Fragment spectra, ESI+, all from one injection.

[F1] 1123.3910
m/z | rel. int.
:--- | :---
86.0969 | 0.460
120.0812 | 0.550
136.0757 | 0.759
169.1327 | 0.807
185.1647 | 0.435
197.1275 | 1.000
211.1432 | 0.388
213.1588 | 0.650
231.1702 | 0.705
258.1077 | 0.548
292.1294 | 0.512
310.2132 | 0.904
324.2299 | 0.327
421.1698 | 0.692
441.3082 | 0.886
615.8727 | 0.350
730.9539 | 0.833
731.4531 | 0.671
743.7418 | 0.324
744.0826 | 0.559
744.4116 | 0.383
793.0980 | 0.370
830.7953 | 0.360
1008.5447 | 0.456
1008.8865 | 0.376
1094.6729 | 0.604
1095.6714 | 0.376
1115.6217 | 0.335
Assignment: By mass alone: 120.0812 C8H10N+, 86.0969 C5H12N+. Often a marker: 120.0812 (phenylalanine immonium), 86.0969 (leucine or isoleucine immonium); isomers are possible. Elutes at 5.3 min.

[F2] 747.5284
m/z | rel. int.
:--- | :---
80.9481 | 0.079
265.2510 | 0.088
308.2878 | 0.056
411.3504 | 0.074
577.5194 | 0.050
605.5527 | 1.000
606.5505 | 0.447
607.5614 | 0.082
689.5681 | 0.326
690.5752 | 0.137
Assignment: Tentative composition C42H77NaO7P+. This ion alone may not settle the call. Elutes at 10.6 min.
Annotated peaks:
605.5527 C39H73O4+

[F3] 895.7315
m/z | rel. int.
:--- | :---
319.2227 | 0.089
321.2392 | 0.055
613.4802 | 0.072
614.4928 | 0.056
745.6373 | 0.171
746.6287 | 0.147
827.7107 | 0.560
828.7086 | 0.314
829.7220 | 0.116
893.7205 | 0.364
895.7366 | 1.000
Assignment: Tentative composition C55H100NaO7+. Elutes at 13.0 min.
Annotated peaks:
319.2227 C18H32NaO3+
321.2392 C18H34NaO3+
745.6373 C47H85O6+
895.7366 C55H100NaO7+ (precursor)

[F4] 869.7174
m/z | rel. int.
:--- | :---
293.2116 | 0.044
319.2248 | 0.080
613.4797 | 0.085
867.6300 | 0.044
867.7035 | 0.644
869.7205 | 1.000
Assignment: Tentative composition C53H98NaO7+. A better scan would help confirm this. Elutes at 12.7 min.

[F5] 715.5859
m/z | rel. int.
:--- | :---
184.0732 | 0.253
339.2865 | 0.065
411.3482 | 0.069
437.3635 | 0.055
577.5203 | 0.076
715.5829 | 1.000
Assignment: Candidate ion formulas, none certain: C43H80NaO6+, score 0.11. Elutes at 9.5 min.

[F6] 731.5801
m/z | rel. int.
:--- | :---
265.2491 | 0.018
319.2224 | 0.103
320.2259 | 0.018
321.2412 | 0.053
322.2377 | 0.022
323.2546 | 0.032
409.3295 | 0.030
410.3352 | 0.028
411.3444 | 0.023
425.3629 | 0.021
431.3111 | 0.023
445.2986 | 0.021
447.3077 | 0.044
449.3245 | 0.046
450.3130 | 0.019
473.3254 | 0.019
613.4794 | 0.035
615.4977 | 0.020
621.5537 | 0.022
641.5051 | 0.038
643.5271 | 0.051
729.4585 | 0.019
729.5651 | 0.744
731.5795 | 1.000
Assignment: Candidate ion formulas, none certain: C40H79N2O9+, score 0.17. Elutes at 12.3 min.

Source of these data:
Source given for the study: food metagenome
Instrument: maXis
Preparation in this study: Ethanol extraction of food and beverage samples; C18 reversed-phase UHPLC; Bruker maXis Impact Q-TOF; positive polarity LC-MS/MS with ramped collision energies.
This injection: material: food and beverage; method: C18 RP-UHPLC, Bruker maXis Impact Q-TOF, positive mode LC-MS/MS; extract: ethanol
Project: Global Foodomics dataset 3500
